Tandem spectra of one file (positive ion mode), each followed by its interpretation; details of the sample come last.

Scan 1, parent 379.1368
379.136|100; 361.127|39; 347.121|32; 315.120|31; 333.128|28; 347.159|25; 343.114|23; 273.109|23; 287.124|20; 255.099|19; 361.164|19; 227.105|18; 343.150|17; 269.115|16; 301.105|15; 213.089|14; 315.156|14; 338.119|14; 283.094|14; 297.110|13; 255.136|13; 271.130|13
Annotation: Main product ions: 343.114 C19H19O6+, 315.120 C18H19O5+, 255.099 C16H15O3+. Composition C19H23O8+; not identified further. RT = 3.7 min

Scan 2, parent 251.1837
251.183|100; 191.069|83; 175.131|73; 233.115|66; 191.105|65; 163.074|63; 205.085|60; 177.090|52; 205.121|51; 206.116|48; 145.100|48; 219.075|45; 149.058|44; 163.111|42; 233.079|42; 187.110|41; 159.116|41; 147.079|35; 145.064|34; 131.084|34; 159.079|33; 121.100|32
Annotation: Tentative composition C12H27O5+. The call may need more than this one scan. RT = 3.7 min

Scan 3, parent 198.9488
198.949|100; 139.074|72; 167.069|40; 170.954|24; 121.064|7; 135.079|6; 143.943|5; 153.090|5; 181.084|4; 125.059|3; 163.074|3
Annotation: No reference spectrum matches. No confident formula. Precursor loses CO to 170.954. RT = 3.8 min

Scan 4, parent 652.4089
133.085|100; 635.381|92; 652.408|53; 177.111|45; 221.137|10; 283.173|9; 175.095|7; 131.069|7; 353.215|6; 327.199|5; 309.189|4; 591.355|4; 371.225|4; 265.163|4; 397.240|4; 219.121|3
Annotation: Likely HO-PEG14-OH, OCCOCCOCCOCCOCCOCCOCCOCCOCCOCCOCCOCCOCCOCCO (C28H58O15, [M+NH4]+). Class: Organooxygen compounds. RT = 3.8 min.
Possible structures for C28H58O15 [M+NH4]+ (probability): HO-PEG14-OH, OCCOCCOCCOCCOCCOCCOCCOCCOCCOCCOCCOCCOCCOCCO: 78%; none of these: 22%

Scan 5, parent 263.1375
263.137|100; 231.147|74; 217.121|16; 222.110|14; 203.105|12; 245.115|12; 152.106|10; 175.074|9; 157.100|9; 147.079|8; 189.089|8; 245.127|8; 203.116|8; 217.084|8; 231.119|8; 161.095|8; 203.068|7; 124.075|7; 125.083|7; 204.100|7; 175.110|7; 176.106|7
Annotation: Fragment formulas: 222.110 C12H16NO3+, 203.105 C13H15O2+, 175.074 C11H11O2+, 157.100 C12H13+, 152.106 C9H14NO+, 147.079 C10H11O+. Tentative composition C14H19N2O3+. RT = 3.8 min

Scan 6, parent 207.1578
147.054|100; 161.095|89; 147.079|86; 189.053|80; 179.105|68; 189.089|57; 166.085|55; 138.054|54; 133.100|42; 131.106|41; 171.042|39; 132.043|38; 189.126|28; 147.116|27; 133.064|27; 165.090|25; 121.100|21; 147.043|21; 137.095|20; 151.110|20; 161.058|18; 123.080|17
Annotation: Tentative composition C10H23O4+. The call may need more than this one scan. Some main peaks are unassigned, so the spectrum may be mixed. RT = 3.9 min

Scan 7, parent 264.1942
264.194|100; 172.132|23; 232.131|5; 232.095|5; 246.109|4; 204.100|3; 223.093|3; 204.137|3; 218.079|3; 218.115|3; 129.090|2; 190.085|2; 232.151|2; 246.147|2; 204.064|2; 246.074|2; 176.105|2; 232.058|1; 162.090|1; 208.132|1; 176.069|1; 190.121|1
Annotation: Assigned ions: 204.137 C13H18NO+, 176.105 C11H14NO+, 172.132 C9H18NO2+, 129.090 C7H13O2+. Tentative composition C16H26NO2+. RT = 3.9 min

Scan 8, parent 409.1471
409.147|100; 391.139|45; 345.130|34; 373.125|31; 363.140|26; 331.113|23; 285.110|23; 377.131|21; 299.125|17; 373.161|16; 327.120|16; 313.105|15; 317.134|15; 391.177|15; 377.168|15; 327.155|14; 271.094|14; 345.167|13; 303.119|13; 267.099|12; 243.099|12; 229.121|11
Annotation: Ion C20H25O9+, likely [M+H]+ of C20H24O9; structure open. RT = 3.9 min.
Possible structures for C20H24O9 [M+H]+ (probability): Eurycomanone, C=C1C(O)C2(O)OCC34C(CC5C(C)=CC(=O)C(O)C5(C)C23)OC(=O)C(O)C14O: 10%; CC1C(=O)OC2C(O)C34C5CC(C(C)(C)C)C36CC(=O)OC6OC4(C(=O)O5)C12O: 8%; CC1=CC(=O)C(O)C2(C)C1CC1OC(=O)C(O)C3(O)C(C)C4(O)C(=O)OCC13C42: 3%; none of these: 79%

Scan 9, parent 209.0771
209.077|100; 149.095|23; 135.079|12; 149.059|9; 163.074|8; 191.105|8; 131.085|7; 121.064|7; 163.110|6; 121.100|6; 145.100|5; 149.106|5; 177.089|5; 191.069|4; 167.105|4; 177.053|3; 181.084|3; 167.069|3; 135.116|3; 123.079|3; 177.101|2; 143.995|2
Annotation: Assigned ions: 167.069 C9H11O3+, 149.059 C9H9O2+, 135.079 C9H11O+, 121.064 C8H9O+. Tentative composition C9H14NaO4+. RT = 3.9 min

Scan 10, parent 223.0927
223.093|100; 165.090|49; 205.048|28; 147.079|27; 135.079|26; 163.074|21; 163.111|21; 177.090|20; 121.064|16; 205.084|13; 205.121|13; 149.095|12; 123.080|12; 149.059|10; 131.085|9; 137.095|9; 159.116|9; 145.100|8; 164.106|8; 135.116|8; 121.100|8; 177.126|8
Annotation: Ion C10H16NaO4+, likely [M+Na]+ of C10H16O4; structure open. A better scan would help confirm this. RT = 4.0 min

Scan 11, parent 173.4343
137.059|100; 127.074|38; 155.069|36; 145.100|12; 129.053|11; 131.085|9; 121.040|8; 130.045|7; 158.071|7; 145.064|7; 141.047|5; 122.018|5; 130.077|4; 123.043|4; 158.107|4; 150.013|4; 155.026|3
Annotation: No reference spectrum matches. No confident formula. RT = 4.0 min

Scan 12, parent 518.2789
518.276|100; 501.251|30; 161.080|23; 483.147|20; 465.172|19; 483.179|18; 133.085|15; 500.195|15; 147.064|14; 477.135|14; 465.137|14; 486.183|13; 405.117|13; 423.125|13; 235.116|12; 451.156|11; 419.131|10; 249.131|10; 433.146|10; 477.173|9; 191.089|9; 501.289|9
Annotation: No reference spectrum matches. No confident formula. Precursor loses NH3 to 501.251. Low-mass fragments fit 161.080 C7H13O4+, 147.064 C6H11O4+, 133.085 C6H13O3+. Possible markers: 133.085 (polyethylene glycol unit). RT = 4.0 min

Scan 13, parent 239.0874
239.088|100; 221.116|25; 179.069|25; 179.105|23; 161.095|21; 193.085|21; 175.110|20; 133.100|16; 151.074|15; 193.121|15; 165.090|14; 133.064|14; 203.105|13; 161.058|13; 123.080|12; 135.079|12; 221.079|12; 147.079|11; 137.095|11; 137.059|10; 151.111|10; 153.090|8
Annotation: Tentative composition C10H16NaO5+. The call may need more than this one scan. RT = 4.0 min

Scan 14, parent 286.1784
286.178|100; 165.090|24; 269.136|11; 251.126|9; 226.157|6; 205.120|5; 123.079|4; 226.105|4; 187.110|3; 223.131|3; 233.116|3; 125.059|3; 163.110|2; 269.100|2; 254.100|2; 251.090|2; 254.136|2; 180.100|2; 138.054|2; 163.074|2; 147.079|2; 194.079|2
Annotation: Assigned ions: 226.157 C16H20N+, 165.090 C10H13O2+. Ion C18H24NO2+, likely [M+H]+ of C18H23NO2; structure open. RT = 4.0 min

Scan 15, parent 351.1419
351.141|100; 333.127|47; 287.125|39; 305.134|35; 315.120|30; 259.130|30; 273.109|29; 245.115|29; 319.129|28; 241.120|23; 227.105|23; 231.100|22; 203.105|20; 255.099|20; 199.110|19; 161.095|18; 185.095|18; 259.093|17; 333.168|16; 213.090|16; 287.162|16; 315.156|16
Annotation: Main product ions: 315.120 C18H19O5+, 287.125 C17H19O4+, 259.130 C16H19O3+. Ion C18H23O7+, likely [M+H]+ of C18H22O7; structure open. RT = 4.0 min

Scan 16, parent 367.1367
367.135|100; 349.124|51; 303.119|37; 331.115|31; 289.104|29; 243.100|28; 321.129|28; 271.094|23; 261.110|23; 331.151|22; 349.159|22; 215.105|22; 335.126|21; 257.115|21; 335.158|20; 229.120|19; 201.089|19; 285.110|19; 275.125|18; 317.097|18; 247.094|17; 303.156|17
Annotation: Peaks explained: 331.115 C18H19O6+, 289.104 C16H17O5+, 243.100 C15H15O3+. Ion C18H23O8+, likely [M+H]+ of C18H22O8; structure open. RT = 4.1 min

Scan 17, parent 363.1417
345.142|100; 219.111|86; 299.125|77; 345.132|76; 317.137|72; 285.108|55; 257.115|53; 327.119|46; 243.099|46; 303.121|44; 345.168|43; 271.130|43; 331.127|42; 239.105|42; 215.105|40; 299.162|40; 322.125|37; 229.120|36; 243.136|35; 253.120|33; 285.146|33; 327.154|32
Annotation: Peaks explained: 317.137 C18H21O5+, 303.121 C17H19O5+, 299.125 C18H19O4+, 271.130 C17H19O3+, 257.115 C16H17O3+, 243.099 C15H15O3+. Ion C19H23O7+, likely [M+H]+ of C19H22O7; structure open. RT = 4.1 min

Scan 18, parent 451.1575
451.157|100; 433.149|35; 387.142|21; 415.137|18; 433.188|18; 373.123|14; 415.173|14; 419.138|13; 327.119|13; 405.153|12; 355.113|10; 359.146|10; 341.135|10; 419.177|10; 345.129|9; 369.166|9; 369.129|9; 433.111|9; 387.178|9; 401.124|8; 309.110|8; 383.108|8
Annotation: Main product ions: 415.137 C22H23O8+, 387.142 C21H23O7+, 359.146 C20H23O6+, 341.135 C20H21O5+, 327.119 C19H19O5+, 309.110 C19H17O4+. Composition C22H27O10+; not identified further. RT = 4.1 min

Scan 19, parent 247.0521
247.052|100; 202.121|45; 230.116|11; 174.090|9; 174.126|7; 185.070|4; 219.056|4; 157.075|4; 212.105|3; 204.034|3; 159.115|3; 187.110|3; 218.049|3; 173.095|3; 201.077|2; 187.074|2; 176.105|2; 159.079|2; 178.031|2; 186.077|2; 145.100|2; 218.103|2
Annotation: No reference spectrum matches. No confident formula. Low-mass fragments fit 157.075 C10H9N2+. RT = 4.2 min

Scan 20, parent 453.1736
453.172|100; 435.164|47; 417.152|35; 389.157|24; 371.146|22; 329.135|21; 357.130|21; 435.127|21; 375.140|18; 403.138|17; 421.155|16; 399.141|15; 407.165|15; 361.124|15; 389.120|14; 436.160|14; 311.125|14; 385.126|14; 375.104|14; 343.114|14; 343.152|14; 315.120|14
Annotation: Fragment formulas: 417.152 C22H25O8+, 389.157 C21H25O7+, 371.146 C21H23O6+, 329.135 C19H21O5+. Ion C22H29O10+, likely [M+H]+ of C22H28O10; structure open. RT = 4.2 min

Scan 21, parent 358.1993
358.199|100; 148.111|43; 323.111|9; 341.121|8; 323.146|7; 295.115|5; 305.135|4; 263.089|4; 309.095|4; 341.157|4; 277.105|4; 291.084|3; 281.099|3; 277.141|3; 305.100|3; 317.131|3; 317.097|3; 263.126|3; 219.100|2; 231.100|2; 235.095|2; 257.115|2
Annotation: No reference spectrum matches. Candidate ion formulas, none certain: C21H28NO4+ 0.09. Low-mass fragments fit 148.111 C10H14N+. RT = 4.3 min

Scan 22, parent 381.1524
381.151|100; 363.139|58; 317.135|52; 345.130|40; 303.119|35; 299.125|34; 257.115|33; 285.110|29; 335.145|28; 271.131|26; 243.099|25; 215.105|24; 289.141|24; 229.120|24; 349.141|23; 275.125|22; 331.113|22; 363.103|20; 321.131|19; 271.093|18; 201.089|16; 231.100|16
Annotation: Assigned ions: 345.130 C19H21O6+, 317.135 C18H21O5+, 299.125 C18H19O4+, 257.115 C16H17O3+. Ion C19H25O8+, likely [M+H]+ of C19H24O8; structure open. RT = 4.3 min

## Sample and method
Listed for the study as a whole: Synechococcus, environmental samples
Instrument: Orbitrap Fusion
Preparation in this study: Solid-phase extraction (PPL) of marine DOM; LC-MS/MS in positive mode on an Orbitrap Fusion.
Method: positive mode MS2, Orbitrap Fusion
Material: marine DOM (PPL extract)
Study: DOM Interlab-LCMS 2021 - lab20
Repository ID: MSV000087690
